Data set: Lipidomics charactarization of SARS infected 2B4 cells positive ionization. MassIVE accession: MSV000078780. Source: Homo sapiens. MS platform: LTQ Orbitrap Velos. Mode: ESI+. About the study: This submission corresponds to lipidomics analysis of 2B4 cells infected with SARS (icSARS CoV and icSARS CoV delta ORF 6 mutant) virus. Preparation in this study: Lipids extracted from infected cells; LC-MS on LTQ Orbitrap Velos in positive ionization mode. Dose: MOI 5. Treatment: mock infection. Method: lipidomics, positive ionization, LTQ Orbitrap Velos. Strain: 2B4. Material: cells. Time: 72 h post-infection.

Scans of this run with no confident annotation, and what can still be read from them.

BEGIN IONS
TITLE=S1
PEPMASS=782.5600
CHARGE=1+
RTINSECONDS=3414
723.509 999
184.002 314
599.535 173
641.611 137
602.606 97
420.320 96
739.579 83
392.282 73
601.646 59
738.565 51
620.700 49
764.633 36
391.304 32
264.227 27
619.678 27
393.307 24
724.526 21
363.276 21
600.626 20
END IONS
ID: Ion formula probably C42H82NNaO8P+. This scan alone may not settle the call. Some main peaks are unassigned, so the spectrum may be mixed.

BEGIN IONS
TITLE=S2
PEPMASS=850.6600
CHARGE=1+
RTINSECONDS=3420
791.634 999
709.647 540 C48H85O3+
183.999 338 C3H7NO6P+
792.654 169 C48H91NO5P+
790.684 60
651.570 56
667.678 35
END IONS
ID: Ion formula probably C50H93NO7P+. This scan alone may not settle the call. Estimated probability 0.73.

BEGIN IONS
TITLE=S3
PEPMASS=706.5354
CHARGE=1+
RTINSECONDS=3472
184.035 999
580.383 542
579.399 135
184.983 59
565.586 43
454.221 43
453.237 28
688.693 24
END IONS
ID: Tentative formulas, best first: C38H77NO8P+ 0.08.

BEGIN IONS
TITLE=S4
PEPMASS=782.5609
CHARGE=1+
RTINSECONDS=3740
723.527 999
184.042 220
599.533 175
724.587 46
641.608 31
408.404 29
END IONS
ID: Ion formula C42H82NNaO8P+; adduct and structure open. Class: Glycerophospholipids. This scan alone may not settle the call. Estimated probability 0.93.

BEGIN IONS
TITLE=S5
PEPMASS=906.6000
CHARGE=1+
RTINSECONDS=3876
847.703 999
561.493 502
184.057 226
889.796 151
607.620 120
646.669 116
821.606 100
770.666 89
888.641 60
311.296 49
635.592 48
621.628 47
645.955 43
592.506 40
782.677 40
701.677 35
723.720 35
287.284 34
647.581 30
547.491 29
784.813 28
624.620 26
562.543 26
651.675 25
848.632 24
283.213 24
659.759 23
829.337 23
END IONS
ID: Ion formula probably C47H89NO13P+. Some main peaks are unassigned, so the spectrum may be mixed.

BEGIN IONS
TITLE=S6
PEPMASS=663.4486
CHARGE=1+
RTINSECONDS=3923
495.262 999 C30H40O4P+
551.325 507 C34H48O4P+
439.200 167 C26H32O4P+
607.387 130 C38H56O4P+
END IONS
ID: [M+H]+ of C42H63O4P; probably Tris(2,4-di-tert-butylphenyl)phosphate, CC(C)(C)c1ccc(OP(=O)(Oc2ccc(C(C)(C)C)cc2C(C)(C)C)Oc2ccc(C(C)(C)C)cc2C(C)(C)C)c(C(C)(C)C)c1 or a near isomer. Class: Organic phosphoric acids and derivatives. Estimated probability 0.75.
Chance of each structure for C42H63O4P [M+H]+: 0.43 Tris(2,4-di-tert-butylphenyl)phosphate, CC(C)(C)c1ccc(OP(=O)(Oc2ccc(C(C)(C)C)cc2C(C)(C)C)Oc2ccc(C(C)(C)C)cc2C(C)(C)C)c(C(C)(C)C)c1; 0.04 tris(3,5-ditert-butylphenyl) phosphate, CC(C)(C)c1cc(OP(=O)(Oc2cc(C(C)(C)C)cc(C(C)(C)C)c2)Oc2cc(C(C)(C)C)cc(C(C)(C)C)c2)cc(C(C)(C)C)c1; 0.53 other

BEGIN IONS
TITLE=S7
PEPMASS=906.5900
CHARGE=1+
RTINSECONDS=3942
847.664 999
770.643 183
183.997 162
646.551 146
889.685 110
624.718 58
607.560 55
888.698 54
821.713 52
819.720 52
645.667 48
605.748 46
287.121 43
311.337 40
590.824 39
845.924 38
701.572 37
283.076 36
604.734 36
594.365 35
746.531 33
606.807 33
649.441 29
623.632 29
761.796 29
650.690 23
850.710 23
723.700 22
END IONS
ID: Ion formula probably C47H87NO13P+. The selected precursor is its M+2 isotope peak.

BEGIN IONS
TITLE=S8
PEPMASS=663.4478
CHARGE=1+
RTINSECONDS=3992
495.262 999 C30H40O4P+
551.325 525 C34H48O4P+
439.200 179 C26H32O4P+
607.387 126 C38H56O4P+
END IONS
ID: [M+H]+ of C42H63O4P; probably Tris(2,4-di-tert-butylphenyl)phosphate, CC(C)(C)c1ccc(OP(=O)(Oc2ccc(C(C)(C)C)cc2C(C)(C)C)Oc2ccc(C(C)(C)C)cc2C(C)(C)C)c(C(C)(C)C)c1 or a near isomer. Class: Organic phosphoric acids and derivatives. Estimated probability 0.75.
Chance of each structure for C42H63O4P [M+H]+: 0.43 Tris(2,4-di-tert-butylphenyl)phosphate, CC(C)(C)c1ccc(OP(=O)(Oc2ccc(C(C)(C)C)cc2C(C)(C)C)Oc2ccc(C(C)(C)C)cc2C(C)(C)C)c(C(C)(C)C)c1; 0.04 tris(3,5-ditert-butylphenyl) phosphate, CC(C)(C)c1cc(OP(=O)(Oc2cc(C(C)(C)C)cc(C(C)(C)C)c2)Oc2cc(C(C)(C)C)cc(C(C)(C)C)c2)cc(C(C)(C)C)c1; 0.53 other
